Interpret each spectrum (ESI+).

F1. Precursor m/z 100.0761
100.0762 [1.00] = C5H10NO+ precursor
72.0451 [0.06] = C3H6NO+ loss of C2H4
83.0862 [0.03]
69.0343 [0.02] = C4H5O+ loss of CH5N
82.0658 [0.02] = C5H8N+ loss of H2O
58.0295 [0.02] = C2H4NO+ loss of C3H6
55.0551 [0.01] = C4H7+ loss of CH3NO
83.0497 [0.01] = C5H7O+ loss of NH3
58.0658 [0.01] = C3H8N+ loss of C2H2O
72.0814 [0.01] = C4H10N+ loss of CO
56.0505 [0.01] = C3H6N+ loss of C2H4O
52.9024 [0.01]
84.1118 [0.01]
-> C5H10NO+; most likely C5H9NO as [M+H]+. No structure assigned. (p = 0.87). RT 5.1 min. Energy setting: 35.
Candidates for C5H9NO [M+H]+, with the chance of each: Butyl isocyanate, CCCCN=C=O 0.16 | 4-ethylazetidin-2-one, CCC1CC(=O)N1 0.07 | not listed 0.77

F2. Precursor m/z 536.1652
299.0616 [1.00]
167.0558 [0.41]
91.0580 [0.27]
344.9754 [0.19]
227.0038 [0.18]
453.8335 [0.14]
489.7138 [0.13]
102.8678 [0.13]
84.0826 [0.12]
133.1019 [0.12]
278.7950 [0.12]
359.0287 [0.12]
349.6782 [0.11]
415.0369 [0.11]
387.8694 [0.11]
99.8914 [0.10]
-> Likely siloxane background ion. (p = 0.95). RT 5.1 min. Energy setting: 35.

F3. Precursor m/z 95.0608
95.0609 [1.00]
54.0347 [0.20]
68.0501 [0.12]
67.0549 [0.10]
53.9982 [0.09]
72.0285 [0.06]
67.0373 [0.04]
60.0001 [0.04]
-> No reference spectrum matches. No confident formula. Mass differences fit HCN to 68.0501. By mass alone: 68.0501 C4H6N+, 67.0549 C5H7+. The spectrum may be mixed. RT 5.2 min. Energy setting: 35.

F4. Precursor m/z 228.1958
95.0861 [1.00] = C7H11+
141.0005 [0.68]
109.1016 [0.68] = C8H13+
175.1482 [0.60] = C13H19+ loss of 2 H2O + NH3
81.0705 [0.50] = C6H9+
83.0862 [0.49] = C6H11+
170.0271 [0.41]
193.1591 [0.36] = C13H21O+ loss of H2O + NH3
67.0551 [0.35] = C5H7+
228.1959 [0.29] = C13H26NO2+ precursor
166.1594 [0.25] = C11H20N+ loss of C2H6O2
218.0673 [0.24]
97.1018 [0.20] = C7H13+
69.0707 [0.20] = C5H9+
212.1650 [0.19] = C12H22NO2+ loss of CH4
218.0809 [0.17]
211.1700 [0.16] = C13H23O2+ loss of NH3
95.0498 [0.16] = C6H7O+
-> C13H26NO2+; most likely C13H25NO2 as [M+H]+. No structure assigned. (p = 0.72). RT 5.2 min. Energy setting: 35.
Candidates for C13H25NO2 [M+H]+, with the chance of each: 13-aminotridec-8-enoic acid, NCCCCC=CCCCCCCC(=O)O 0.33 | not listed 0.67

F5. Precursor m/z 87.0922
70.0659 [1.00] = C4H8N+ loss of NH3
87.0923 [0.28] = C4H11N2+ precursor
58.0659 [0.03]
53.0394 [0.03]
-> C4H11N2+; most likely C4H10N2 as [M+H]+. No structure assigned. (p = 0.85). RT 5.2 min. Energy setting: 35.
Candidates for C4H10N2 [M+H]+, with the chance of each: 2-methylprop-1-ene-1,1-diamine, CC(C)=C(N)N 0.11 | 1-imino-2-methylpropan-2-amine, CC(C)(N)C=N 0.04 | but-3-ene-1,1-diamine, C=CCC(N)N 0.04 | 2-(methylideneamino)propan-2-amine, C=NC(C)(C)N 0.04 | pyrrolidin-3-amine, NC1CCNC1 0.03 | not listed 0.74

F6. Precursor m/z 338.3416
338.3418 [1.00] = C22H44NO+ precursor
83.0862 [0.34] = C6H11+
69.0707 [0.30] = C5H9+
97.1018 [0.29] = C7H13+
321.3155 [0.25] = C22H41O+ loss of NH3
57.0707 [0.19] = C4H9+
81.0706 [0.18] = C6H9+
71.0863 [0.17] = C5H11+
95.0861 [0.16] = C7H11+
303.3046 [0.14]
135.1170 [0.13] = C10H15+
109.1016 [0.13] = C8H13+
111.1173 [0.13] = C8H15+
121.1015 [0.11] = C9H13+
100.0763 [0.11] = C5H10NO+
216.0414 [0.09]
149.1326 [0.09] = C11H17+
114.0917 [0.09] = C6H12NO+
-> Likely the lipid FA 22:1 amide (C22H43NO, [M+H]+). (p = 0.85). RT 5.3 min. Energy setting: 35.

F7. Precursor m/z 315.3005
315.3007 [1.00] = C18H39N2O2+ precursor
297.2905 [0.48] = C18H37N2O+ loss of H2O
280.2635 [0.40] = C18H34NO+ loss of H2O + NH3
219.0505 [0.33]
81.0704 [0.20] = C6H9+
219.0632 [0.17]
210.1853 [0.17]
95.0860 [0.15] = C7H11+
273.2477 [0.14]
144.9274 [0.12]
142.1593 [0.10] = C9H20N+
309.0424 [0.10]
178.8926 [0.10]
-> Tentative composition C18H39N2O2+. (p = 0.79). RT 5.3 min. Energy setting: 35.
Candidates, with the chance of each: 2-aminooctadec-9-enoic acid, CCCCCCCCC=CCCCCCCC(N)C(=O)O as [M+NH4]+ 0.07 | 18-aminooctadec-9-enoic acid, NCCCCCCCCC=CCCCCCCCC(=O)O as [M+NH4]+ 0.06 | CCCCCCCCCCCC(O)CC(=O)NCCCCN as [M+H]+ (in silico) 0.04 | not listed 0.83

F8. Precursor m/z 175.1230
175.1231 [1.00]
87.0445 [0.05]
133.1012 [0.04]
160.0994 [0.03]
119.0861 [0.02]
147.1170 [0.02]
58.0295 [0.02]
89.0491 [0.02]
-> Tentative composition C11H15N2+. RT 5.3 min. Energy setting: 35.

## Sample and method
Instrument: Q Exactive
Study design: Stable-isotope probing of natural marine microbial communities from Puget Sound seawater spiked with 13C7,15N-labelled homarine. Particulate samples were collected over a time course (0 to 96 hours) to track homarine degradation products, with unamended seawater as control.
Sample metadata: material: marine particulate matter on filter; method: HILIC positive mode DDA; setting: Puget Sound seawater, 8 m depth, summer; latitude and longitude as deposited: 48.15 N, 123.01 W; time: 6 hours; dose: 90 nM; treatment: 13C7,15N-labelled homarine
Title: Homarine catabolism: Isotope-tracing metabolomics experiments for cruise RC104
